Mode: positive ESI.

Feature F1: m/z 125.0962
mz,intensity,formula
55.0184,10,C3H3O+ (loss of C5H10)
55.0548,62,C4H7+ (loss of C4H6O)
56.9653,5,
57.0340,3,
67.0546,14,C5H7+ (loss of C3H6O)
69.0339,7,C4H5O+ (loss of C4H8)
69.0702,18,C5H9+ (loss of C3H4O)
71.9522,7,
79.0545,24,C6H7+ (loss of C2H6O)
81.0701,39,C6H9+ (loss of C2H4O)
82.0736,2,
83.0493,13,C5H7O+ (loss of C3H6)
83.0857,9,C6H11+ (loss of C2H2O)
84.0446,2,
84.9598,93,
91.0544,3,
97.0648,3,
97.1013,35,C7H13+ (loss of CO)
98.1047,2,
102.9703,15,
105.0700,2,
107.0856,22,C8H11+ (loss of H2O)
120.9811,4,
125.0962,100,C8H13O+ (precursor)
Result: Likely formula C8H12O ([M+H]+, ion C8H13O+). Confidence 0.78. Retention 194 s.

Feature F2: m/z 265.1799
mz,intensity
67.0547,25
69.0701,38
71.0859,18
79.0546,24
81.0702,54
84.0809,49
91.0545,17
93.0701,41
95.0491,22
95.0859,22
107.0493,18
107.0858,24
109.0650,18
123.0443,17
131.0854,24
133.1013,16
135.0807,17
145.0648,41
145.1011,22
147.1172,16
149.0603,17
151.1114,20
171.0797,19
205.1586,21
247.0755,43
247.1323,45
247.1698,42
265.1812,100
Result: Neutral losses: H2O to 247.1698, C2H4O2 to 205.1586. Fragments with one fitting formula: 147.1172 C11H15+, 145.1011 C11H13+, 135.0807 C9H11O+, 133.1013 C10H13+, 131.0854 C10H11+, 123.0443 C7H7O2+, 109.0650 C7H9O+, 107.0858 C8H11+, 107.0493 C7H7O+, 95.0859 C7H11+, 95.0491 C6H7O+, 93.0701 C7H9+, 91.0545 C7H7+, 84.0809 C5H10N+, 81.0702 C6H9+, 79.0546 C6H7+, 71.0859 C5H11+, 69.0701 C5H9+, 67.0547 C5H7+. Possible markers: 91.0545 (benzyl or tropylium), 84.0809 (lysine or pipecolate immonium). Retention 195 s.

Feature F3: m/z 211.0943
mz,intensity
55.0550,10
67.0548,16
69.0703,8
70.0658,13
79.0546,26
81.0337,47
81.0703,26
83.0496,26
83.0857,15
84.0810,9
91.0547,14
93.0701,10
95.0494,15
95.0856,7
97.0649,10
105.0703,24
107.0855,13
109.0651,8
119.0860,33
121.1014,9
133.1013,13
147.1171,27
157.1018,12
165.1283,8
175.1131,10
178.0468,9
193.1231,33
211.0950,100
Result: Fragments with one fitting formula: 97.0649 C6H9O+, 95.0856 C7H11+, 83.0857 C6H11+, 83.0496 C5H7O+, 81.0703 C6H9+, 70.0658 C4H8N+, 69.0703 C5H9+, 67.0548 C5H7+, 55.0550 C4H7+. Possible markers: 70.0658 (proline immonium). Retention 195 s.

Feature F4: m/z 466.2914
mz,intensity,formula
67.0544,3,
69.0700,3,
70.0653,8,C4H8N+
79.9919,4,
84.0811,8,C5H10N+
86.0966,5,C5H12N+
107.0857,4,C8H11+
110.0714,100,C5H8N3+
149.0973,4,
156.0770,98,C6H10N3O2+
232.0358,4,C10H6N3O4+
341.1442,4,
350.4281,4,
402.2738,7,C23H36N3O3+ (loss of CH2O2 + H2O)
420.2859,8,C23H38N3O4+ (loss of CH2O2)
448.2806,32,C24H38N3O5+ (loss of H2O)
466.2920,74,C24H40N3O6+ (precursor)
Result: Likely formula C24H39N3O6 ([M+H]+, ion C24H40N3O6+). Likely class: Carboxylic acids and derivatives. Confidence 0.77. Retention 195 s.

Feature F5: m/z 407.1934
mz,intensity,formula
59.0215,1,
62.9112,1,
68.0343,1,
70.0655,2,C4H8N+
75.0322,1,
81.0702,1,C6H9+
84.0810,17,C5H10N+
86.0967,2,C5H12N+
104.0708,2,C4H10NO2+
107.0857,2,C8H11+
110.0710,3,
120.0809,1,C8H10N+
130.0864,3,C6H12NO2+
136.0625,2,C7H8N2O+•
182.0425,2,C6H9NNaO4+
186.7803,1,
210.0126,2,
278.2117,18,
380.8171,2,
407.1962,100,C22H28N2NaO4+ (precursor)
Result: Likely formula C22H28N2O4 ([M+Na]+, ion C22H28N2NaO4+). Another ion of the same compound would help confirm this. Confidence 0.86. Retention 195 s.

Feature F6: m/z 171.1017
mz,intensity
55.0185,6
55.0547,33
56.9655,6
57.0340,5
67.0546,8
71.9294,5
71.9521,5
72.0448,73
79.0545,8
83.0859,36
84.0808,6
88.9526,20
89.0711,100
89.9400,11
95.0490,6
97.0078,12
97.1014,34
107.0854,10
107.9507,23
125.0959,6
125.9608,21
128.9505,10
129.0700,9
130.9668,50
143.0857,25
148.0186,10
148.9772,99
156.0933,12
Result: Ion formula C9H15O3+; adduct and structure open. Some main peaks are unassigned, so the spectrum may be mixed. Retention 196 s.

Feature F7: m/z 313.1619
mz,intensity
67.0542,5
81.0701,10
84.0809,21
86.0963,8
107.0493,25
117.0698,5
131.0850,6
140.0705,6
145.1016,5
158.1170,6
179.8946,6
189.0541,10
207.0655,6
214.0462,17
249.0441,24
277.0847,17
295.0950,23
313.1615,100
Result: Fragments with one fitting formula: 145.1016 C11H13+, 140.0705 C7H10NO2+, 131.0850 C10H11+, 117.0698 C9H9+, 107.0493 C7H7O+, 86.0963 C5H12N+, 84.0809 C5H10N+, 81.0701 C6H9+, 67.0542 C5H7+. Possible markers: 86.0963 (leucine or isoleucine immonium), 84.0809 (lysine or pipecolate immonium). Retention 196 s.

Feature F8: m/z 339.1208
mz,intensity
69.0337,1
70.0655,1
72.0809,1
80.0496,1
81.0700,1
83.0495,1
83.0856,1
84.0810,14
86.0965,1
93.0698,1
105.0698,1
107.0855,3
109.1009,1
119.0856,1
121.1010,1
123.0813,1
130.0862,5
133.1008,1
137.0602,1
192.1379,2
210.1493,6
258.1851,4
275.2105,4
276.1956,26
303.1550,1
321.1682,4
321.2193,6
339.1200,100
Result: Fragments with one fitting formula: 133.1008 C10H13+, 130.0862 C6H12NO2+, 107.0855 C8H11+, 84.0810 C5H10N+. Possible markers: 84.0810 (lysine or pipecolate immonium). Retention 196 s.

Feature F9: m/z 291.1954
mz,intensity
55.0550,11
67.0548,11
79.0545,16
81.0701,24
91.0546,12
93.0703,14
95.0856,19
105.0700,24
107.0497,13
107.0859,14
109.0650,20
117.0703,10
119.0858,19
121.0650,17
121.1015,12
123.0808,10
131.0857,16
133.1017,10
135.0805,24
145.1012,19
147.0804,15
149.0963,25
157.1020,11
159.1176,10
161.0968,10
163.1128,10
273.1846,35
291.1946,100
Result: Neutral losses: H2O to 273.1846. Fragments with one fitting formula: 159.1176 C12H15+, 157.1020 C12H13+, 149.0963 C10H13O+, 145.1012 C11H13+, 135.0805 C9H11O+, 133.1017 C10H13+, 131.0857 C10H11+, 123.0808 C8H11O+, 121.1015 C9H13+, 121.0650 C8H9O+, 119.0858 C9H11+, 117.0703 C9H9+, 109.0650 C7H9O+, 107.0859 C8H11+, 107.0497 C7H7O+, 105.0700 C8H9+, 95.0856 C7H11+, 93.0703 C7H9+, 91.0546 C7H7+, 81.0701 C6H9+, 79.0545 C6H7+, 67.0548 C5H7+, 55.0550 C4H7+. Possible markers: 91.0546 (benzyl or tropylium). Retention 197 s.

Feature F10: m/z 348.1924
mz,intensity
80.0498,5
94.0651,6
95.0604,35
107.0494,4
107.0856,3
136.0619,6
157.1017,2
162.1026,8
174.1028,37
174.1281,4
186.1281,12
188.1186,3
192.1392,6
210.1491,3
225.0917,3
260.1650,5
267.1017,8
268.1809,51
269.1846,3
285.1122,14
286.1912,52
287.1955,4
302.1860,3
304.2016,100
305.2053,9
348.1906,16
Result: Fragments with one fitting formula: 162.1026 C9H12N3+, 136.0619 C5H6N5+, 95.0604 C5H7N2+, 94.0651 C6H8N+, 80.0498 C5H6N+. Candidate ion formulas, none certain: C18H26N3O4+, score 0.41. Retention 197 s.

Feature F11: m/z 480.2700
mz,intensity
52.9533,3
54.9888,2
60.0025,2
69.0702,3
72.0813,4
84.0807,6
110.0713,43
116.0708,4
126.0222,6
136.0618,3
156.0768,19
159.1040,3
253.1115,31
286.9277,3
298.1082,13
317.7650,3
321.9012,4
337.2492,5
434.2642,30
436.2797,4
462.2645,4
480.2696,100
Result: Neutral losses: CH2O2 to 434.2642. Fragments with one fitting formula: 156.0768 C6H10N3O2+, 136.0618 C5H6N5+, 116.0708 C5H10NO2+, 110.0713 C5H8N3+, 84.0807 C5H10N+, 72.0813 C4H10N+, 69.0702 C5H9+. Possible markers: 110.0713 (histidine immonium). Retention 197 s.

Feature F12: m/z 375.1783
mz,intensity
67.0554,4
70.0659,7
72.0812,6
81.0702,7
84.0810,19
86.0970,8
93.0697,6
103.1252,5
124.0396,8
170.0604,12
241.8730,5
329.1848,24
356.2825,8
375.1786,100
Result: Fragments with one fitting formula: 124.0396 C6H6NO2+, 93.0697 C7H9+, 86.0970 C5H12N+, 84.0810 C5H10N+, 81.0702 C6H9+, 72.0812 C4H10N+, 70.0659 C4H8N+. Possible markers: 86.0970 (leucine or isoleucine immonium), 84.0810 (lysine or pipecolate immonium), 70.0659 (proline immonium). Retention 198 s.

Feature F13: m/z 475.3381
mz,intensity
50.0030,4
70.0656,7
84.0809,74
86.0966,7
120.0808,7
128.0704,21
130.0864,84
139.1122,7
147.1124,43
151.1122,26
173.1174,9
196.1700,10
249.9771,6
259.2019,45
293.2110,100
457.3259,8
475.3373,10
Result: Fragments with one fitting formula: 173.1174 C9H17O3+, 151.1122 C10H15O+, 147.1124 C6H15N2O2+, 139.1122 C9H15O+, 130.0864 C6H12NO2+, 120.0808 C8H10N+, 86.0966 C5H12N+, 84.0809 C5H10N+, 70.0656 C4H8N+. Possible markers: 84.0809 (lysine or pipecolate immonium). Candidate ion formulas, none certain: C25H43N6O3+, score 0.22. Retention 198 s.

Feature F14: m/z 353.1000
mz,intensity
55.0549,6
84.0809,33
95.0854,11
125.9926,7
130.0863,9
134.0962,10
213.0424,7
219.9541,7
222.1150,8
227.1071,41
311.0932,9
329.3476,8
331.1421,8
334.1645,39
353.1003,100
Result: Fragments with one fitting formula: 134.0962 C9H12N+, 130.0863 C6H12NO2+, 95.0854 C7H11+, 84.0809 C5H10N+, 55.0549 C4H7+. Possible markers: 84.0809 (lysine or pipecolate immonium). Retention 198 s.

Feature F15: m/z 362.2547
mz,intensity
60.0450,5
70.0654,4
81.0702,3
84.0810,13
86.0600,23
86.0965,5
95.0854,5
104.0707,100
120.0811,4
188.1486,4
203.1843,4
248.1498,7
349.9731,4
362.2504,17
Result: Fragments with one fitting formula: 104.0707 C4H10NO2+, 86.0965 C5H12N+, 86.0600 C4H8NO+, 84.0810 C5H10N+. Candidate ion formulas, none certain: C18H36NO6+, score 0.43. Retention 199 s.

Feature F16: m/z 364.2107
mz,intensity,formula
52.0618,2,
70.0654,3,C4H8N+
70.8946,2,
72.0810,3,C4H10N+
84.0811,9,C5H10N+
104.0704,3,C4H10NO2+
108.9953,2,
116.0706,2,C5H10NO2+
120.0814,2,C8H10N+
122.8739,2,
130.0863,3,C6H12NO2+
233.1162,2,
251.1260,10,C12H20NaO4+
346.1998,41,C18H29NNaO4+ (loss of H2O)
347.1870,3,
364.2108,100,C18H31NNaO5+ (precursor)
Result: Likely formula C18H31NO5 ([M+Na]+, ion C18H31NNaO5+). Confidence 0.76. Retention 199 s.

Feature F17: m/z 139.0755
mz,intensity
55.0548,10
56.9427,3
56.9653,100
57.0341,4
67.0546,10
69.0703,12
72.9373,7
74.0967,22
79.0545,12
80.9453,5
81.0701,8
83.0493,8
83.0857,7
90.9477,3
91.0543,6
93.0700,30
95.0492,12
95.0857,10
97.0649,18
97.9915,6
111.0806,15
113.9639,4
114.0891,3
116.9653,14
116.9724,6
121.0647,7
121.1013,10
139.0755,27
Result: Ion formula C8H11O2+; adduct and structure open. Retention 199 s.

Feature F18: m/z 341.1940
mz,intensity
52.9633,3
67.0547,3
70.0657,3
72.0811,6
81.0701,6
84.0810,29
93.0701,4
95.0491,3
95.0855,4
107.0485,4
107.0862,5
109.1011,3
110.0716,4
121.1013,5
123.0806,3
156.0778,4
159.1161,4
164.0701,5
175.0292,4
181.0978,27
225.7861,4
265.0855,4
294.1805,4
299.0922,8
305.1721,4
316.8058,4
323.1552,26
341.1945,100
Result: Neutral losses: 2 H2O to 305.1721. Fragments with one fitting formula: 159.1161 C12H15+, 123.0806 C8H11O+, 121.1013 C9H13+, 109.1011 C8H13+, 107.0862 C8H11+, 95.0855 C7H11+, 95.0491 C6H7O+, 93.0701 C7H9+, 84.0810 C5H10N+, 81.0701 C6H9+, 72.0811 C4H10N+, 70.0657 C4H8N+, 67.0547 C5H7+. Possible markers: 84.0810 (lysine or pipecolate immonium). Retention 200 s.

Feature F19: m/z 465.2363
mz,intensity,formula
70.0657,2,C4H8N+
75.9117,1,
81.0702,5,C6H9+
84.0811,4,C5H10N+
99.0801,1,C6H11O+
110.0711,11,
125.0964,3,C8H13O+
131.0854,1,C10H11+
156.0768,12,
209.1160,1,
249.0478,1,C9H10N2NaO5+
285.1849,2,C19H25O2+
303.1959,2,C19H27O3+
389.2895,1,
446.2650,1,
465.2368,100,C25H34N2NaO5+ (precursor)
Result: Likely formula C25H34N2O5 ([M+Na]+, ion C25H34N2NaO5+). Another ion of the same compound would help confirm this. Confidence 0.75. Retention 200 s.

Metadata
Sample origin: Mus musculus
Instrument: Q Exactive
Preparation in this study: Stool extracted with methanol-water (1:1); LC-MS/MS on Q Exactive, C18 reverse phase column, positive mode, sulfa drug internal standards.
Treatment: MV
Material: stool
Sleep: ad libitum
Strain: C57BL/6N
Extract: methanol-water (1:1)
Time: post stress
Method: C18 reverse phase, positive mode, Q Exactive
Latitude and longitude as deposited: 42.06 N, 87.67 W
Title: ONR Primary - Stool
Repository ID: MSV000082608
